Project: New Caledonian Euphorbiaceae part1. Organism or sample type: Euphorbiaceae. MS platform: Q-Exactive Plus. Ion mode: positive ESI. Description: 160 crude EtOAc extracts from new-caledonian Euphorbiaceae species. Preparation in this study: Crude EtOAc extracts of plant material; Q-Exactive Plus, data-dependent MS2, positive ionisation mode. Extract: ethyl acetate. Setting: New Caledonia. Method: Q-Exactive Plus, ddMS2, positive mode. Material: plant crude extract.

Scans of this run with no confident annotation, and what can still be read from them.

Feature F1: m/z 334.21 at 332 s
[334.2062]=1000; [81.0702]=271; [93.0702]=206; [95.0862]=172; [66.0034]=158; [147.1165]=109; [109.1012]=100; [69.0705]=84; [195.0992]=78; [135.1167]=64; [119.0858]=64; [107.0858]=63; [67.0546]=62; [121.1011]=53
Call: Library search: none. No formula scored well. Low-mass fragments fit 147.1165 C11H15+, 135.1167 C10H15+, 119.0858 C9H11+, 109.1012 C8H13+, 107.0858 C8H11+, 95.0862 C7H11+, 93.0702 C7H9+, 81.0702 C6H9+, 69.0705 C5H9+, 67.0546 C5H7+.

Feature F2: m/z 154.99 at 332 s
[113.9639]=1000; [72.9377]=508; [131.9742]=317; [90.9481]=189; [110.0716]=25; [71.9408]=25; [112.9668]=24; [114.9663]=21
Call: Likely inorganic or metal-containing ion. Confidence 0.80.

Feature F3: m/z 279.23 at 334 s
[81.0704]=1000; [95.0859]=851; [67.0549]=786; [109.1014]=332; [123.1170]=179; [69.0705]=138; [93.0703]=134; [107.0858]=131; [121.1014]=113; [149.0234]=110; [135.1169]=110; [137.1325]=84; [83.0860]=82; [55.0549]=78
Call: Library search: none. No formula scored well. Low-mass fragments fit 137.1325 C10H17+, 135.1169 C10H15+, 83.0860 C6H11+, 69.0705 C5H9+, 67.0549 C5H7+.

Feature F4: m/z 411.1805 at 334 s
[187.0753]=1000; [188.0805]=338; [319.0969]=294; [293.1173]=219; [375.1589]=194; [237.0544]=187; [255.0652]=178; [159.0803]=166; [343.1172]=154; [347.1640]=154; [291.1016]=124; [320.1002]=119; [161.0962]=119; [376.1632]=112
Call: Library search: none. No formula scored well.

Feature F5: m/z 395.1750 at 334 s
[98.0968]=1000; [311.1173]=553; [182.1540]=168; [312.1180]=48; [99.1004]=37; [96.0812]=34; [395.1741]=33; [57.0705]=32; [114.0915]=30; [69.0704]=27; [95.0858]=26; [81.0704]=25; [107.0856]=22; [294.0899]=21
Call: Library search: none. No formula scored well. Low-mass fragments fit 98.0968 C6H12N+.

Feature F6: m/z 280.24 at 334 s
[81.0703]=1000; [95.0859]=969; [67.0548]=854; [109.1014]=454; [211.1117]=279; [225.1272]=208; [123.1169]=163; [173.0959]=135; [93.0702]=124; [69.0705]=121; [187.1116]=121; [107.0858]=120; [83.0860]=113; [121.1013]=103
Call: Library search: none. No formula scored well. Low-mass fragments fit 123.1169 C9H15+, 109.1014 C8H13+, 107.0858 C8H11+, 95.0859 C7H11+, 93.0702 C7H9+, 83.0860 C6H11+, 81.0703 C6H9+, 69.0705 C5H9+, 67.0548 C5H7+.

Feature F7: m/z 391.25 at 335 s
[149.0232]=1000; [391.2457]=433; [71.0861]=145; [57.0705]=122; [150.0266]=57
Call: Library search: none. No formula scored well. Low-mass fragments fit 71.0861 C5H11+, 57.0705 C4H9+.

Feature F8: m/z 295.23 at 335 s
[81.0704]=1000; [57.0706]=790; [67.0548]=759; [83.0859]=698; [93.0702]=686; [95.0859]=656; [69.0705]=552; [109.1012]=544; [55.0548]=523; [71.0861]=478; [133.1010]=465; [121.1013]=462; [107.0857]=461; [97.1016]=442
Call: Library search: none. No formula scored well. Low-mass fragments fit 95.0859 C7H11+, 93.0702 C7H9+, 83.0859 C6H11+, 81.0704 C6H9+, 71.0861 C5H11+, 69.0705 C5H9+, 67.0548 C5H7+, 57.0706 C4H9+, 55.0548 C4H7+.

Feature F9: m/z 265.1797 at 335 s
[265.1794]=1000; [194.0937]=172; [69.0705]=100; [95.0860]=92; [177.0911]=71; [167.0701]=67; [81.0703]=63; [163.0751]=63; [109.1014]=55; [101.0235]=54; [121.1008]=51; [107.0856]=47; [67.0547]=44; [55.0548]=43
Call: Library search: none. No formula scored well. Low-mass fragments fit 109.1014 C8H13+, 107.0856 C8H11+, 101.0235 C4H5O3+, 95.0860 C7H11+, 81.0703 C6H9+, 69.0705 C5H9+, 67.0547 C5H7+, 55.0548 C4H7+.

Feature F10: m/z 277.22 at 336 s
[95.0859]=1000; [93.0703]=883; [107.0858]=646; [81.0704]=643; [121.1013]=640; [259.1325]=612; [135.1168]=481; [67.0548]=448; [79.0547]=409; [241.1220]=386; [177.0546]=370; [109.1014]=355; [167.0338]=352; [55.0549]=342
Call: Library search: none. No formula scored well. Low-mass fragments fit 67.0548 C5H7+.

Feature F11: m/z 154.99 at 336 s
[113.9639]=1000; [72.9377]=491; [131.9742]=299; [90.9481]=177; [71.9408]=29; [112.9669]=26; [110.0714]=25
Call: Likely inorganic or metal-containing ion. Confidence 0.80.

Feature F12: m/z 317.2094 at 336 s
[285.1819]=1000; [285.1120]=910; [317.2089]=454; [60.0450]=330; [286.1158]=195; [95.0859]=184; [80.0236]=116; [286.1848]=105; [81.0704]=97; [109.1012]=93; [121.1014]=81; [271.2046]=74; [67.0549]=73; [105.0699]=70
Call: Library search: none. No formula scored well. Low-mass fragments fit 109.1012 C8H13+, 105.0699 C8H9+, 95.0859 C7H11+, 81.0704 C6H9+, 67.0549 C5H7+, 60.0450 C2H6NO+.

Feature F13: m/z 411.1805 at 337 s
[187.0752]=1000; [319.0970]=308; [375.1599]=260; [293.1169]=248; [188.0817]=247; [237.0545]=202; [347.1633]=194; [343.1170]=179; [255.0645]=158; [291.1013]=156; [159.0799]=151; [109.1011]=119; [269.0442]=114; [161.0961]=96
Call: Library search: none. No formula scored well. Low-mass fragments fit 109.1011 C8H13+.

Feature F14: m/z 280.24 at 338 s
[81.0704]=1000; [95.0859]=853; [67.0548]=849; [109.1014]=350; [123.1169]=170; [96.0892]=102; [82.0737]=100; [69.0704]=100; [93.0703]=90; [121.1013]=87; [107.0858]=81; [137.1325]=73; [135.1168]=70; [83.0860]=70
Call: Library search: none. No formula scored well. Low-mass fragments fit 137.1325 C10H17+, 135.1168 C10H15+, 123.1169 C9H15+, 109.1014 C8H13+, 107.0858 C8H11+, 95.0859 C7H11+, 93.0703 C7H9+, 83.0860 C6H11+, 81.0704 C6H9+, 69.0704 C5H9+, 67.0548 C5H7+.

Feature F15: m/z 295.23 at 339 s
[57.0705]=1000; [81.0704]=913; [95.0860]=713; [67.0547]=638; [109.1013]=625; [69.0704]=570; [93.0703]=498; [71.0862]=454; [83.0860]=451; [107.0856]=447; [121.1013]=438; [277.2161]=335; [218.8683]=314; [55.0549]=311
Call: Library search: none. No formula scored well. Low-mass fragments fit 95.0860 C7H11+, 93.0703 C7H9+, 83.0860 C6H11+, 81.0704 C6H9+, 71.0862 C5H11+, 69.0704 C5H9+, 67.0547 C5H7+, 57.0705 C4H9+, 55.0549 C4H7+.

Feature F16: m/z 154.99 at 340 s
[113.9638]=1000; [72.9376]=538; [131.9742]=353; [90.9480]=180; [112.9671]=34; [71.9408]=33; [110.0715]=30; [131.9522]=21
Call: Likely inorganic or metal-containing ion. Confidence 0.80.

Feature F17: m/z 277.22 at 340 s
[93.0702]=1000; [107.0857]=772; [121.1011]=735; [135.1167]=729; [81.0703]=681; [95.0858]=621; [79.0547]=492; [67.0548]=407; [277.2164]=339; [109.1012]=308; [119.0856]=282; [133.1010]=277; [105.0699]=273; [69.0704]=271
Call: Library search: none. No formula scored well. Low-mass fragments fit 69.0704 C5H9+, 67.0548 C5H7+.

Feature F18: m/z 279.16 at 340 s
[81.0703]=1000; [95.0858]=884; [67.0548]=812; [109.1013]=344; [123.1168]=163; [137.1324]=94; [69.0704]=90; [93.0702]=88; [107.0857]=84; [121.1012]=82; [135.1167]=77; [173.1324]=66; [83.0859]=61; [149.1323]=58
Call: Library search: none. No formula scored well. Low-mass fragments fit 173.1324 C13H17+, 149.1323 C11H17+, 137.1324 C10H17+, 135.1167 C10H15+, 123.1168 C9H15+, 109.1013 C8H13+, 107.0857 C8H11+, 95.0858 C7H11+, 93.0702 C7H9+, 83.0859 C6H11+, 81.0703 C6H9+, 69.0704 C5H9+, 67.0548 C5H7+.

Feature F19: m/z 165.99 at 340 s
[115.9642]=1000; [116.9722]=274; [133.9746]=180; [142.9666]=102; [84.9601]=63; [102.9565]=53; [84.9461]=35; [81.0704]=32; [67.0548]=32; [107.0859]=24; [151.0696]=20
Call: Likely inorganic or metal-containing ion. Confidence 0.80.

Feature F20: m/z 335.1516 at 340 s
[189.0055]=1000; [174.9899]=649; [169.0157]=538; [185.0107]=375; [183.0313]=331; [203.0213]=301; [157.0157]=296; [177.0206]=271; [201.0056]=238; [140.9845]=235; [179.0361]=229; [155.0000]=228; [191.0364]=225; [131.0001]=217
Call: Probably not a sample metabolite as such: nickel adduct ion, NiC16H27N3O+. Confidence 0.84.

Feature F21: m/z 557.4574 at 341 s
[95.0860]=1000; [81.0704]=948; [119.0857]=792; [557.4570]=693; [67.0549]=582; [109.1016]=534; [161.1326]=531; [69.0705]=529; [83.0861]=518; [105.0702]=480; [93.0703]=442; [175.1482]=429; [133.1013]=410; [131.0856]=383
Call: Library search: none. No formula scored well. Low-mass fragments fit 161.1326 C12H17+, 131.0856 C10H11+, 119.0857 C9H11+, 109.1016 C8H13+, 105.0702 C8H9+, 95.0860 C7H11+, 93.0703 C7H9+, 83.0861 C6H11+, 81.0704 C6H9+, 69.0705 C5H9+, 67.0549 C5H7+.

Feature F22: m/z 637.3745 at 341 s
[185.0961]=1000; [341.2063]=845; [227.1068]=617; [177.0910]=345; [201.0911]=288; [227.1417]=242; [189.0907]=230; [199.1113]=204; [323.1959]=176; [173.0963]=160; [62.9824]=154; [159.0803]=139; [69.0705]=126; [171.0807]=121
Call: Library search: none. No formula scored well. Low-mass fragments fit 69.0705 C5H9+.

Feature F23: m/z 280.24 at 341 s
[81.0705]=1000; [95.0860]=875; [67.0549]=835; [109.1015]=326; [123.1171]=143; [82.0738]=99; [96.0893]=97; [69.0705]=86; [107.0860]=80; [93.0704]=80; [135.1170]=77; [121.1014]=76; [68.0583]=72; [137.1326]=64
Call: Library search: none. No formula scored well. Low-mass fragments fit 137.1326 C10H17+, 135.1170 C10H15+, 123.1171 C9H15+, 109.1015 C8H13+, 107.0860 C8H11+, 95.0860 C7H11+, 93.0704 C7H9+, 81.0705 C6H9+, 69.0705 C5H9+, 67.0549 C5H7+.

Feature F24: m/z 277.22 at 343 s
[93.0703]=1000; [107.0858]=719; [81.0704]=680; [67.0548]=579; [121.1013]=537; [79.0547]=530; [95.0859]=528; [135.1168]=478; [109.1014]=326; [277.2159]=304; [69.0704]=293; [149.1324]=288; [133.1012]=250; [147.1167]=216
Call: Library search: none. No formula scored well. Low-mass fragments fit 69.0704 C5H9+, 67.0548 C5H7+.

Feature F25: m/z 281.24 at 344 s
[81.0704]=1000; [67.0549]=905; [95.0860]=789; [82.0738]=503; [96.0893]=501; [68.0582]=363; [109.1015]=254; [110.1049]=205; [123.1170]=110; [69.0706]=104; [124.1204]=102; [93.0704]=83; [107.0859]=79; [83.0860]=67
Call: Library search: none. No formula scored well. Low-mass fragments fit 81.0704 C6H9+, 69.0706 C5H9+, 67.0549 C5H7+.

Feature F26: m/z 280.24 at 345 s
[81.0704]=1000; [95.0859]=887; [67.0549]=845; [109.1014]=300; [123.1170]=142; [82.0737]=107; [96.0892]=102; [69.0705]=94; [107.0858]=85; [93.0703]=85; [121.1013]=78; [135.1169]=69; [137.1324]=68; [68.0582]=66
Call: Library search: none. No formula scored well. Low-mass fragments fit 137.1324 C10H17+, 135.1169 C10H15+, 123.1170 C9H15+, 109.1014 C8H13+, 107.0858 C8H11+, 95.0859 C7H11+, 93.0703 C7H9+, 81.0704 C6H9+, 69.0705 C5H9+, 67.0549 C5H7+.

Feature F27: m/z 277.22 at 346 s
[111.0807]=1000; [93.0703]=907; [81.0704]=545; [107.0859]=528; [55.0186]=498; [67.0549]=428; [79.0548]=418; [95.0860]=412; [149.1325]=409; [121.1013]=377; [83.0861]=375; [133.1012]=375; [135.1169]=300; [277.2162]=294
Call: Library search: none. No formula scored well. Low-mass fragments fit 67.0549 C5H7+.

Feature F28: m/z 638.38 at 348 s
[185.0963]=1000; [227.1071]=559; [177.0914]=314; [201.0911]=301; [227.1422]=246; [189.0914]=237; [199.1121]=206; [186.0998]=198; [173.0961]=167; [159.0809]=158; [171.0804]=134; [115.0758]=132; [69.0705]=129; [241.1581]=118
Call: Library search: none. No formula scored well. Low-mass fragments fit 115.0758 C6H11O2+, 69.0705 C5H9+.

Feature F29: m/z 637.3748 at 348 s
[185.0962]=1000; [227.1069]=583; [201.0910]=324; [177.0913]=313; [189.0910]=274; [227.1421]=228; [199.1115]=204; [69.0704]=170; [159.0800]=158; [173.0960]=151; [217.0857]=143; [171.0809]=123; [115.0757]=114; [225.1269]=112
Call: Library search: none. No formula scored well. Low-mass fragments fit 115.0757 C6H11O2+, 69.0704 C5H9+.
